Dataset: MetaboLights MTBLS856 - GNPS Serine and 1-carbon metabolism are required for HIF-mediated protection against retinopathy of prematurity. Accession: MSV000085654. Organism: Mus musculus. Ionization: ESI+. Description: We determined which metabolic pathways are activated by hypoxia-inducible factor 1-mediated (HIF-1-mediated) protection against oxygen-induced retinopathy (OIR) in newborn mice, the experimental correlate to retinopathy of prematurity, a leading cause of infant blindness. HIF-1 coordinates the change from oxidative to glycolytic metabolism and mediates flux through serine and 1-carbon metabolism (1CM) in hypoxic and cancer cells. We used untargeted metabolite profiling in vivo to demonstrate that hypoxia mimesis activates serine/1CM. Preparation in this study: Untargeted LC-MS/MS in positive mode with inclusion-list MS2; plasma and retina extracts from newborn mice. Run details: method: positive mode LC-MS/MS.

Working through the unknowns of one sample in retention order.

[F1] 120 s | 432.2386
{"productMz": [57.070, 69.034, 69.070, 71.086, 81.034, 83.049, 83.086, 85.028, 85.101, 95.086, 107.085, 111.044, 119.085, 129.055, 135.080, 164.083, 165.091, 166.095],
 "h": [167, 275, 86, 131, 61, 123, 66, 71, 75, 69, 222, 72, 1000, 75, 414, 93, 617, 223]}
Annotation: Best ion formula, uncertain: C24H34NO6+.
Annotated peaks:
m/z 57.070 C4H9+
m/z 69.034 C4H5O+
m/z 69.070 C5H9+
m/z 71.086 C5H11+
m/z 81.034 C5H5O+
m/z 83.049 C5H7O+
m/z 83.086 C6H11+
m/z 85.028 C4H5O2+
m/z 85.101 C6H13+
m/z 95.086 C7H11+
m/z 107.085 C8H11+
m/z 111.044 C6H7O2+
m/z 119.085 C9H11+
m/z 129.055 C6H9O3+
m/z 135.080 C9H11O+
m/z 165.091 C10H13O2+

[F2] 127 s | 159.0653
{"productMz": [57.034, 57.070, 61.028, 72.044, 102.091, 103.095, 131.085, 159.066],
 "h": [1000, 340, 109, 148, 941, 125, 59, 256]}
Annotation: The ion is C7H11O4+. This scan alone may not settle the call.
Annotated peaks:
m/z 57.034 C3H5O+
m/z 57.070 C4H9+
m/z 61.028 C2H5O2+ (C5H6O2 lost)
m/z 159.066 C7H11O4+ (precursor)
Possible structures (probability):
Glyceryl diacetate, CC(=O)OCC(CO)OC(C)=O as [M+H-H2O]+ (0.30)
(3-acetyloxy-2-hydroxypropyl) acetate, CC(=O)OCC(O)COC(C)=O as [M+H-H2O]+ (0.17)
2-acetyloxyprop-1-enyl acetate, CC(=O)OC=C(C)OC(C)=O as [M+H]+ (0.05)
something else (0.48)

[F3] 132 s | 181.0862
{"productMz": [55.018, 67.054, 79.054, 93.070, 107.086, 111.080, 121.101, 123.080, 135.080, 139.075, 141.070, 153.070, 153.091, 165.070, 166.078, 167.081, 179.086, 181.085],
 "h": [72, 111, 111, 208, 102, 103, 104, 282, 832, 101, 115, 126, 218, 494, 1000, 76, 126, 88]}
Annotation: Best ion formula, uncertain: C10H13O3+. This spectrum alone may not be enough to confirm it.
Annotated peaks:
m/z 55.018 C3H3O+
m/z 67.054 C5H7+
m/z 79.054 C6H7+
m/z 93.070 C7H9+ (C3H4O3 lost)
m/z 107.086 C8H11+ (C2H2O3 lost)
m/z 111.080 C7H11O+ (C3H2O2 lost)
m/z 123.080 C8H11O+ (C2H2O2 lost)
m/z 135.080 C9H11O+ (CH2O2 lost)
m/z 139.075 C8H11O2+ (C2H2O lost)
m/z 153.091 C9H13O2+ (CO lost)
m/z 181.085 C10H13O3+ (precursor)
